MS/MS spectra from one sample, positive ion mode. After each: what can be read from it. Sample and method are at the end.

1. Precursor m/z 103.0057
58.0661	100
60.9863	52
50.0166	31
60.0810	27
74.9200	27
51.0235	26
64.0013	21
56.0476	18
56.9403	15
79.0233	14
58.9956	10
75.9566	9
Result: No formula scored well. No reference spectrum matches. Retention time: 0.7 min.

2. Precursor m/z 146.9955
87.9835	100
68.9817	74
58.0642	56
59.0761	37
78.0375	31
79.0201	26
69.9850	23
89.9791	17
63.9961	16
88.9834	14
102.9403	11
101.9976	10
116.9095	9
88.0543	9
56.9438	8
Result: Likely inorganic or metal-containing ion. A better scan would help confirm this. Estimated probability 0.78. Retention time: 0.7 min.

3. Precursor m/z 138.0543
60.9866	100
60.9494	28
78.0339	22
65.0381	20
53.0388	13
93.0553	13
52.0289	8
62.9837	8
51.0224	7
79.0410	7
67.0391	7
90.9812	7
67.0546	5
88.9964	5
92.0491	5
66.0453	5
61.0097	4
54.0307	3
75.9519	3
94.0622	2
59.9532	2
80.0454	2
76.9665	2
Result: The ion is C7H8NO2+. A better scan would help confirm this. Some main peaks are unassigned, so the spectrum may be mixed. Retention time: 0.8 min.

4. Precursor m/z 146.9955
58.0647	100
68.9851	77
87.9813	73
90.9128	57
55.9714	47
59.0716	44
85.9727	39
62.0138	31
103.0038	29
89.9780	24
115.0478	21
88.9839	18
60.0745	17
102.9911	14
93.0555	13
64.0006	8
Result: Likely inorganic or metal-containing ion. A better scan would help confirm this. Estimated probability 0.78. Retention time: 0.8 min.

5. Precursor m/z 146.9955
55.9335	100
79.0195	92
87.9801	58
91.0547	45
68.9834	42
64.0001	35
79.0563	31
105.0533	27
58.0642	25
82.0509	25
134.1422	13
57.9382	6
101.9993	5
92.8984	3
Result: Likely inorganic or metal-containing ion. A better scan would help confirm this. Estimated probability 0.78. Retention time: 0.8 min.

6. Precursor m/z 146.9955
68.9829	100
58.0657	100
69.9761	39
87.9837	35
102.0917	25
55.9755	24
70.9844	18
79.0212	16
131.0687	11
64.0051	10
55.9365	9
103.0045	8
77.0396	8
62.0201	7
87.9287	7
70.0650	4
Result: Likely inorganic or metal-containing ion. A better scan would help confirm this. Estimated probability 0.78. Retention time: 0.8 min.

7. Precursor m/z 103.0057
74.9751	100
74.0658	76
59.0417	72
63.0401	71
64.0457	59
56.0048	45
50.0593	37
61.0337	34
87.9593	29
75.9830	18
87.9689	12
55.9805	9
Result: Likely inorganic or metal-containing ion. A better scan would help confirm this. Estimated probability 0.78. Retention time: 0.7 min.

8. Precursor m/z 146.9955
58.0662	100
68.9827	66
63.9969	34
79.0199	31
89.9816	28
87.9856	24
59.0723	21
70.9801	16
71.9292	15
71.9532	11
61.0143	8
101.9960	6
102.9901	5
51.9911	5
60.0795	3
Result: Likely inorganic or metal-containing ion. A better scan would help confirm this. Estimated probability 0.78. Retention time: 0.7 min.

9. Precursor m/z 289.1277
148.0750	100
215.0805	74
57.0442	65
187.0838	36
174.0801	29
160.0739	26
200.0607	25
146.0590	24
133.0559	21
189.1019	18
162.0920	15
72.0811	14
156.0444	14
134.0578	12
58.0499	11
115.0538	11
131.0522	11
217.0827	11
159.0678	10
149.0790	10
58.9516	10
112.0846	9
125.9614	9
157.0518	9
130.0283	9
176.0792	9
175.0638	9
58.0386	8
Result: Fragments with one fitting formula: 72.0811 C4H10N+, 57.0442 C2H5N2+. Candidate ion formulas, none certain: C14H17N4O3+ 0.38. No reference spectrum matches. Retention time: 0.8 min.

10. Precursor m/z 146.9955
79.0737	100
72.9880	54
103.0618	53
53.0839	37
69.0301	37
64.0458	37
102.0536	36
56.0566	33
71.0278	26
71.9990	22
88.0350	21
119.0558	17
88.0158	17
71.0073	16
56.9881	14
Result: Tentative composition C4H4ClN2O2+. A better scan would help confirm this. Some main peaks are unassigned, so the spectrum may be mixed. Retention time: 0.8 min.

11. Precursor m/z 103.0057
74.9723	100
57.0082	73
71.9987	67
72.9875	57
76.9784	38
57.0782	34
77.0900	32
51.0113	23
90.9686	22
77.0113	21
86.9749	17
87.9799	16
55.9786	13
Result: Likely inorganic or metal-containing ion. A better scan would help confirm this. Estimated probability 0.78. Retention time: 0.8 min.

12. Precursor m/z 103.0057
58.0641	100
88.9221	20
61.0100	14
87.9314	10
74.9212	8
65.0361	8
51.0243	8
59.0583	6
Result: No formula scored well. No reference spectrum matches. Retention time: 0.7 min.

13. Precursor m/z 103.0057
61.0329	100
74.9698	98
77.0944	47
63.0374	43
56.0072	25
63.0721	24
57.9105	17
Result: Likely inorganic or metal-containing ion. A better scan would help confirm this. Estimated probability 0.78. Retention time: 0.8 min.

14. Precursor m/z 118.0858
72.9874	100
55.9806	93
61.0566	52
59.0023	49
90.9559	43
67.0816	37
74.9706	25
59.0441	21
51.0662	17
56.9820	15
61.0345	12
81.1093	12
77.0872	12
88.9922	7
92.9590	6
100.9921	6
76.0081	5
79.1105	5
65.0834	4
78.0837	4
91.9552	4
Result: The ion is C5H12NO2+. Some main peaks are unassigned, so the spectrum may be mixed. Retention time: 0.7 min.

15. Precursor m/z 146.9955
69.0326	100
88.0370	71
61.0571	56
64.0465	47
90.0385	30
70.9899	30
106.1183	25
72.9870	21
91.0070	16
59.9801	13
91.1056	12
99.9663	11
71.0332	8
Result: Tentative composition C4H4ClN2O2+. A better scan would help confirm this. Some main peaks are unassigned, so the spectrum may be mixed. Retention time: 0.7 min.

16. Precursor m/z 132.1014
58.0660	100	C3H8N+
72.9368	12
56.9420	11
59.0751	7
60.0835	6
55.9344	5
63.9987	4
57.0511	3
57.9406	3
53.9421	3
54.9498	3
Result: Likely formula C6H13NO2 ([M+H]+, ion C6H14NO2+). Estimated probability 0.73. Retention time: 0.7 min.

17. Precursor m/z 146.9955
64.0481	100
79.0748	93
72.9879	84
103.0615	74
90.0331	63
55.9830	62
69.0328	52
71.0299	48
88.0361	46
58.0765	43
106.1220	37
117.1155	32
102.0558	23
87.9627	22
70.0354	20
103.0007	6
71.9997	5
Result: Tentative composition C4H4ClN2O2+. A better scan would help confirm this. Some main peaks are unassigned, so the spectrum may be mixed. Retention time: 0.7 min.

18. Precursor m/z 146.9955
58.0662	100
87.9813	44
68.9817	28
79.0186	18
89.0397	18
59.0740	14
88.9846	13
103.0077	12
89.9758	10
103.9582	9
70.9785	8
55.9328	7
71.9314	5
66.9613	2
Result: Likely inorganic or metal-containing ion. A better scan would help confirm this. Estimated probability 0.78. Retention time: 0.7 min.

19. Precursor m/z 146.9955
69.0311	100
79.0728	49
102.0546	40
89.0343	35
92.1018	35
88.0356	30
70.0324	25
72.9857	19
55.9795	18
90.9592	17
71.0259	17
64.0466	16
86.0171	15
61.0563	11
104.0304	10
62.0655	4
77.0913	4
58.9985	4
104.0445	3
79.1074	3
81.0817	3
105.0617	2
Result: Tentative composition C4H4ClN2O2+. A better scan would help confirm this. Some main peaks are unassigned, so the spectrum may be mixed. Retention time: 0.7 min.

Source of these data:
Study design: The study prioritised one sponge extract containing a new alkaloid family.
Run type: standard
Method: UPLC-QTOF MS/MS, Agilent 6545
Title: Marine Specimens Lab
